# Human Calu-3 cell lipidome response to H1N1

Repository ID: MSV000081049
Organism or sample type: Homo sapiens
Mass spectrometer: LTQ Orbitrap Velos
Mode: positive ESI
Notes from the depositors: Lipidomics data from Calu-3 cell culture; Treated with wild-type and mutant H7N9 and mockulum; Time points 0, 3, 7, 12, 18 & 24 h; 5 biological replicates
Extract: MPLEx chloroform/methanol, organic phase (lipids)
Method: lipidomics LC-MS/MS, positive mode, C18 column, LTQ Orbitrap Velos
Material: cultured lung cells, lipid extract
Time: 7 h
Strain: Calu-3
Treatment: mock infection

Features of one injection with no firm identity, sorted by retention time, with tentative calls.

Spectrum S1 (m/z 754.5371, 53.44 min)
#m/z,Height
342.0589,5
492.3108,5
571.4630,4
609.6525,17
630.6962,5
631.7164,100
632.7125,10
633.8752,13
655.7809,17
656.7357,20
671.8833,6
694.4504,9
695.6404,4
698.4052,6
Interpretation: The ion is C42H77NO8P+. A better scan would help confirm this. Some main peaks are unassigned, so the spectrum may be mixed.

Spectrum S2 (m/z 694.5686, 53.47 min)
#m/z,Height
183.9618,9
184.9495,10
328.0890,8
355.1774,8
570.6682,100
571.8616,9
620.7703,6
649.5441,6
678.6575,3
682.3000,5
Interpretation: Reads as inorganic or metal-containing ion.

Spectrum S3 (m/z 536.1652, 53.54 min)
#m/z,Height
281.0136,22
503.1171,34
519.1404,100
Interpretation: Reads as siloxane background ion. A better scan would help confirm this.

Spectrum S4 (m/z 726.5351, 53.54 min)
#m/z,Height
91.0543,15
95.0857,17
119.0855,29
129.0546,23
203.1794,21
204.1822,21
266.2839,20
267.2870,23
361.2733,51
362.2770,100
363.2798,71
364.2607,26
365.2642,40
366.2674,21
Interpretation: Ion formula probably C41H75NO7P+. What was isolated is the M+2 isotope of that ion.

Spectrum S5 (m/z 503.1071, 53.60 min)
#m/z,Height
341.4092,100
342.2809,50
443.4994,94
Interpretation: Reads as siloxane background ion. A better scan would help confirm this.

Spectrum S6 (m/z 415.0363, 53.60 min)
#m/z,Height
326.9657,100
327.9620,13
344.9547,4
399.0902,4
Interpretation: Reads as inorganic or metal-containing ion.

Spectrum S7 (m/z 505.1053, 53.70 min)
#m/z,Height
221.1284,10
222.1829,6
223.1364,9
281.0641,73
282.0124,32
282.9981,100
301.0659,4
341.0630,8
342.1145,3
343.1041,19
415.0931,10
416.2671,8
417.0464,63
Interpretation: Reads as siloxane background ion. A better scan would help confirm this.

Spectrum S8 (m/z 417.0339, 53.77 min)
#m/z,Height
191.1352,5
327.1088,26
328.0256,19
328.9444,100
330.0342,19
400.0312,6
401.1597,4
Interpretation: Reads as inorganic or metal-containing ion. A better scan would help confirm this.

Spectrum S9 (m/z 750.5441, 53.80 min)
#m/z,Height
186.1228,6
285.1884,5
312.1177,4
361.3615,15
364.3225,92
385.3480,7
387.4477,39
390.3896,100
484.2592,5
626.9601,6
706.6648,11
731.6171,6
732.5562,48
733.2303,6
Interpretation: The ion is C43H77NO7P+. A better scan would help confirm this.

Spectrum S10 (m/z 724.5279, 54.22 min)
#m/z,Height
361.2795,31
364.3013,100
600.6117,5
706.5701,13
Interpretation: Ion formula probably C41H75NO7P+. Likely class: Glycerophospholipids.

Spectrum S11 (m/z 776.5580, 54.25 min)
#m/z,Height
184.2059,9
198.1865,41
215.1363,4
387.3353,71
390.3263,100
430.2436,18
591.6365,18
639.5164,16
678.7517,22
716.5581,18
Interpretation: Ion formula probably C45H79NO7P+.

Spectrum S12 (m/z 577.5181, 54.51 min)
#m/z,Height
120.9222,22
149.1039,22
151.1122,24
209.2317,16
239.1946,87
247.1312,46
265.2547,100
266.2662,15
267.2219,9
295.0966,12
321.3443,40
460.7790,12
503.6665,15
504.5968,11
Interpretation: The ion is C37H69O4+. A better scan would help confirm this.

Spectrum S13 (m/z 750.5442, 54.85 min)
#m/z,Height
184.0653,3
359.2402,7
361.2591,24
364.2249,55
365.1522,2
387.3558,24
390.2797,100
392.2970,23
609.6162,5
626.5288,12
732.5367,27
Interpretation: Ion formula probably C43H77NO7P+.

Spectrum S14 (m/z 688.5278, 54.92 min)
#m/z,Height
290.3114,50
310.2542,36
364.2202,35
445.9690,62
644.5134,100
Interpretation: Ion formula probably C38H75NO7P+.

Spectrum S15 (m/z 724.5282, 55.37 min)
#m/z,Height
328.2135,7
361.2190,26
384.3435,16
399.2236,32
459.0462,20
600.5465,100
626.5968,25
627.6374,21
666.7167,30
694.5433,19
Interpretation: The ion is C41H75NO7P+. A better scan would help confirm this.

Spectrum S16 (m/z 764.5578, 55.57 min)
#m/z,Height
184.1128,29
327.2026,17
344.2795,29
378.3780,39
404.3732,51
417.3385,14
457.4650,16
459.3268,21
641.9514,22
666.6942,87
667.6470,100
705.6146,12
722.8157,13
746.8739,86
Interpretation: Ion formula probably C44H79NO7P+. A better scan would help confirm this.

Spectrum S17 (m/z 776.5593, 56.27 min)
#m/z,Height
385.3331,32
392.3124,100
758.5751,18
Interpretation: Ion formula probably C45H79NO7P+.

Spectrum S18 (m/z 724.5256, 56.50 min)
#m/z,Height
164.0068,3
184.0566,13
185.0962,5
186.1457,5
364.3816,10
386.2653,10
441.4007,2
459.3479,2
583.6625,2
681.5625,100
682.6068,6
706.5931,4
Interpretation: The ion is C39H76NNaO7P+. A better scan would help confirm this. Some main peaks are unassigned, so the spectrum may be mixed.

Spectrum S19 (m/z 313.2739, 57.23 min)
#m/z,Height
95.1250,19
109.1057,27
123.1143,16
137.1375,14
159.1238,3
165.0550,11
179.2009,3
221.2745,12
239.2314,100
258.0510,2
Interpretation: The ion is C19H37O3+. A better scan would help confirm this.

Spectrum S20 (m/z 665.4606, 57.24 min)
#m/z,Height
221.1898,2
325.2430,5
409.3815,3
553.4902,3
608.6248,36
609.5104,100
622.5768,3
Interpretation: Ion formula probably C42H64O4P+. What was isolated is the M+2 isotope of that ion.

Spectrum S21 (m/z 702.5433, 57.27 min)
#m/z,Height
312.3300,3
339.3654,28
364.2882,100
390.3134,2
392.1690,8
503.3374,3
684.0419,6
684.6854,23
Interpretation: The ion is C39H77NO7P+. Likely class: Glycerophospholipids. A better scan would help confirm this.

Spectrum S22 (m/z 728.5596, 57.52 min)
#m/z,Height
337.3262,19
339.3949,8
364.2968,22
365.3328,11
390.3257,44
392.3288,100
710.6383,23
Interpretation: C41H79NO7P+; most likely C41H78NO7P as [M+H]+. No structure assigned. A better scan would help confirm this.

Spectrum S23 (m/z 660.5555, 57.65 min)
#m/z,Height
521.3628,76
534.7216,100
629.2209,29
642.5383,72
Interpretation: The ion is C41H74NO5+. A better scan would help confirm this.

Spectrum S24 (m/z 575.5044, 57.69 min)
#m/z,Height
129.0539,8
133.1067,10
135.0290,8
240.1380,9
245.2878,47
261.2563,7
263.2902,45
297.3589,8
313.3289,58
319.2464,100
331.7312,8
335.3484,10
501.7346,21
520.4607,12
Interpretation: The ion is C37H67O4+. A better scan would help confirm this. Some main peaks are unassigned, so the spectrum may be mixed.

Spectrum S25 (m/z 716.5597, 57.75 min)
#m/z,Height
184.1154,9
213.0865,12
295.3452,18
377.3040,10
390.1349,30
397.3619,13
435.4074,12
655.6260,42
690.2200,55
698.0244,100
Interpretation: The ion is C40H79NO7P+. A better scan would help confirm this.

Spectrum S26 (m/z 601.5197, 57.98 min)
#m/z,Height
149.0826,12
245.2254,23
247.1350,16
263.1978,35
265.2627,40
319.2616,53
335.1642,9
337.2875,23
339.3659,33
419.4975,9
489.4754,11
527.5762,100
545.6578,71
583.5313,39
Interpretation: Ion formula probably C39H69O4+. A better scan would help confirm this.

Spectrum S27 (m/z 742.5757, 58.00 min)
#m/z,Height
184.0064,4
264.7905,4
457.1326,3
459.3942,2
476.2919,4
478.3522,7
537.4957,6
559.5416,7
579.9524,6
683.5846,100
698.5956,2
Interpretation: Ion formula probably C42H81NO7P+.

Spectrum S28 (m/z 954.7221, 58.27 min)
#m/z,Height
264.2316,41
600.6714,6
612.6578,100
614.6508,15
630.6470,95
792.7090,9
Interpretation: A weak lead: Hex2Cer 42:2;O2, C54H101NO13, [M+H-H2O]+. A better scan would help confirm this.

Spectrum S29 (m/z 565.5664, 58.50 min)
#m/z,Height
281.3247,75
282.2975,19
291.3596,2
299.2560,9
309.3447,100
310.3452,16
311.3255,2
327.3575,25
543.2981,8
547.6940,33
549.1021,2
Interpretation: The ion is C36H73N2O2+. A better scan would help confirm this. Some main peaks are unassigned, so the spectrum may be mixed.
